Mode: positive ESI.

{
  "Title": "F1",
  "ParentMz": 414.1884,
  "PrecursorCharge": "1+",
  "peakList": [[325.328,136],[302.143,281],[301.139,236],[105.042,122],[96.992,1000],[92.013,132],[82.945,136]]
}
Tentative formulas, best first: C16H33NO9P+ (65% of fragment height). RT = 732 s

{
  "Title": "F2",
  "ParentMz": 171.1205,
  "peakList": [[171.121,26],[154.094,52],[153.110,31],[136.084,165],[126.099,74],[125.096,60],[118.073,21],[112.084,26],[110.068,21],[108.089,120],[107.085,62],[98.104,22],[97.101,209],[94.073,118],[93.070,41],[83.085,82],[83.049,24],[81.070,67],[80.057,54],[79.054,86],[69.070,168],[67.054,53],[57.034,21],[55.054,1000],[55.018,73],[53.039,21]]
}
Ion formula C9H16NO2+; adduct and structure open. The selected precursor is its M+1 isotope peak. Confidence 0.98. RT = 673 s

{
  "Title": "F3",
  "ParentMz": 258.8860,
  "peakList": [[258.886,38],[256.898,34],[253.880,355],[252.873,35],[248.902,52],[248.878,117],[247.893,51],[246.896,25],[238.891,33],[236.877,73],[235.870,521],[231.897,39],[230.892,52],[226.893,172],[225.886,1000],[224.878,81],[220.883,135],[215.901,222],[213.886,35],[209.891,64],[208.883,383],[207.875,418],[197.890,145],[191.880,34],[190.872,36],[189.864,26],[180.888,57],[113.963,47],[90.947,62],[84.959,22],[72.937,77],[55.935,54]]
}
Reads as inorganic or metal-containing ion. Confidence 0.80. RT = 968 s

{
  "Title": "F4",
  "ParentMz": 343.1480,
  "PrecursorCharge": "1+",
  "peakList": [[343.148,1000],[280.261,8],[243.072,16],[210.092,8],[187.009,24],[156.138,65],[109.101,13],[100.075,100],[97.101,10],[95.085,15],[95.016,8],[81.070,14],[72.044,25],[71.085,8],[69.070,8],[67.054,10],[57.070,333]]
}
Ion C14H28N2NaO2S2+, likely [M+Na]+ of C14H28N2O2S2; structure open. Confidence 0.79. RT = 652 s.
Chance of each structure for C14H28N2O2S2 [M+Na]+: CCCCN(CCCC)C(=O)SSC(=O)N(CC)CC (in silico), p=20%; something else, p=80%
Peak assignments: 343.148 = C14H28N2NaO2S2+ precursor; 156.138 = C9H18NO+; 109.101 = C8H13+; 100.075 = C5H10NO+; 95.085 = C7H11+; 81.070 = C6H9+; 72.044 = C3H6NO+; 57.070 = C4H9+

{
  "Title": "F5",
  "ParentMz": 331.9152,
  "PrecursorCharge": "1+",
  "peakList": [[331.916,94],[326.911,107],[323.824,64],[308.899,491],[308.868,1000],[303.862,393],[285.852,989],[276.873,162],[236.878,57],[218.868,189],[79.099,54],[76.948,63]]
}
Reads as inorganic or metal-containing ion. Confidence 0.80. RT = 956 s

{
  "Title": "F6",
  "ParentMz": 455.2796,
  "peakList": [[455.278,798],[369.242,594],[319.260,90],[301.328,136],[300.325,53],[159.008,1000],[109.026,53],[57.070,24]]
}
Tentative composition C23H44NaO5S+. This ion alone may not settle the call. Confidence 0.54. RT = 750 s.
Peak assignments: 455.278 = C23H44NaO5S+ precursor; 369.242 = C19H38NaO3S+; 319.260 = C19H36NaO2+; 109.026 = C4H6NaO2+

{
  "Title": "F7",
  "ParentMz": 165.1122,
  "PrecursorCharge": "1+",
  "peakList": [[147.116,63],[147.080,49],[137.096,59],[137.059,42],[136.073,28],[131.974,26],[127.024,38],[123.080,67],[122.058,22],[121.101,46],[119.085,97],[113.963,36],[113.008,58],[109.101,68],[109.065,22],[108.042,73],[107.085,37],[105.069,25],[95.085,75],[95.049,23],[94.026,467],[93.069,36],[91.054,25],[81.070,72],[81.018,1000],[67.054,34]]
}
Tentative formulas, best first: C7H17O4+ (49% of fragment height). RT = 680 s

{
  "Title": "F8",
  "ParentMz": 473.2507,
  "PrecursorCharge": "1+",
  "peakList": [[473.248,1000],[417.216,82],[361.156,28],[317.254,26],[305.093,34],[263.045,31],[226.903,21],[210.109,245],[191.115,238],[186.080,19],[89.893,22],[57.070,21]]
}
Tentative composition C22H42KO8+. This ion alone may not settle the call. RT = 732 s

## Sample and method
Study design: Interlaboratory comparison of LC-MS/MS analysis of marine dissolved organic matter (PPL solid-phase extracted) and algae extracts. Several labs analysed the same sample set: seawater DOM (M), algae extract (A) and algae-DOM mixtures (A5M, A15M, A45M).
Method: laboratory 16
Run type: pooled QC
Data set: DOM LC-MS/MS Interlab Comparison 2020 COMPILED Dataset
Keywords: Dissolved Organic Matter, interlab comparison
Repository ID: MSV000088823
